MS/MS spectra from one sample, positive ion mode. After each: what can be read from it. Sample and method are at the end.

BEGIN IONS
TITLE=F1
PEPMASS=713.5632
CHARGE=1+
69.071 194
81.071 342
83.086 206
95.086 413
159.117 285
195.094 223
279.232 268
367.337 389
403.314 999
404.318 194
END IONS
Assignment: Low-mass fragments fit 95.086 C7H11+, 83.086 C6H11+, 81.071 C6H9+, 69.071 C5H9+. No confident formula. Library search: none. Observed at 15.7 min.

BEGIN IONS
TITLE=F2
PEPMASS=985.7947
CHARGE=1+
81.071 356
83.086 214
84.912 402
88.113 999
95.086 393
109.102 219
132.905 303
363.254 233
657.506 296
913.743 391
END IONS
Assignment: Tentative composition C63H105N2O6+. This ion alone may not settle the call. Observed at 15.6 min.
Peaks:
- 913.743 C59H97N2O5+ (loss of C4H8O)
- 657.506 C43H65N2O3+
- 109.102 C8H13+
- 95.086 C7H11+
- 88.113 C5H14N+
- 83.086 C6H11+
- 81.071 C6H9+

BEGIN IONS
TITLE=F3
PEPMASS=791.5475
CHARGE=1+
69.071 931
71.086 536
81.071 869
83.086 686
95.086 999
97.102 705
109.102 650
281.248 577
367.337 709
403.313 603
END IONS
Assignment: Low-mass fragments fit 109.102 C8H13+, 97.102 C7H13+, 95.086 C7H11+, 83.086 C6H11+, 81.071 C6H9+, 71.086 C5H11+, 69.071 C5H9+. No confident formula. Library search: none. Observed at 15.6 min.

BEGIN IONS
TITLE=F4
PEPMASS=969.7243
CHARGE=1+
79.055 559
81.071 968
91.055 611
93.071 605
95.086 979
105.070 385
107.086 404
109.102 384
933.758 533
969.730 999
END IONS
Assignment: Losses from the precursor: HCl to 933.758. Low-mass fragments fit 109.102 C8H13+, 107.086 C8H11+, 105.070 C8H9+, 95.086 C7H11+, 93.071 C7H9+, 91.055 C7H7+, 81.071 C6H9+, 79.055 C6H7+. No confident formula. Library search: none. Observed at 15.6 min.

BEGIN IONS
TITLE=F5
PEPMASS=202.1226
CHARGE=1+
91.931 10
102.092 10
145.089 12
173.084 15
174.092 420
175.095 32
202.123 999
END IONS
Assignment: [M+H]+ of C13H15NO; best candidate, uncertain: 6-ethoxy-2,4-dimethylquinoline, CCOc1ccc2nc(C)cc(C)c2c1. Observed at 15.6 min.
Peaks:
- 202.123 precursor
- 174.092 C11H12NO+ (loss of C2H4)
Structure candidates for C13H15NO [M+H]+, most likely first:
- 6-ethoxy-2,4-dimethylquinoline, CCOc1ccc2nc(C)cc(C)c2c1 (0.66)
- other (0.34)

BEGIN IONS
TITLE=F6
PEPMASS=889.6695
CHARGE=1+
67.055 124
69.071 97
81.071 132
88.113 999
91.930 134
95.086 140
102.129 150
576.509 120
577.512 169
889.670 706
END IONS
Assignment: Ion formula C55H94KO6+; adduct and structure open. This ion alone may not settle the call. Observed at 15.6 min.

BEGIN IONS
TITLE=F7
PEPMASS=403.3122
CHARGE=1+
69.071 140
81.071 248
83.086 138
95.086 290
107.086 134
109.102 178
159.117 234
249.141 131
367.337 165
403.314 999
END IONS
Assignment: Losses from the precursor: HCl to 367.337. Low-mass fragments fit 107.086 C8H11+, 95.086 C7H11+, 83.086 C6H11+, 81.071 C6H9+, 69.071 C5H9+. Tentative formulas, best first: C28H39N2+ (score 0.37, explains 94%). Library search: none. Observed at 15.7 min.

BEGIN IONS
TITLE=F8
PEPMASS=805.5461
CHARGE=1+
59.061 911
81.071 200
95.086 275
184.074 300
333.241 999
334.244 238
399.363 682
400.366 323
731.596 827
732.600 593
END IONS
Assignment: Low-mass fragments fit 95.086 C7H11+, 81.071 C6H9+, 59.061 C2H7N2+. No confident formula. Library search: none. Observed at 15.7 min.

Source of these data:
Species: Homo sapiens
Mass spectrometer: Q-Exactive
Preparation in this study: Plasma lipid extraction; untargeted LC-MS lipidomics on Q-Exactive in positive ion mode.
Clinical group: normal control
Material: plasma
Method: positive mode LC-MS, Q-Exactive
Study: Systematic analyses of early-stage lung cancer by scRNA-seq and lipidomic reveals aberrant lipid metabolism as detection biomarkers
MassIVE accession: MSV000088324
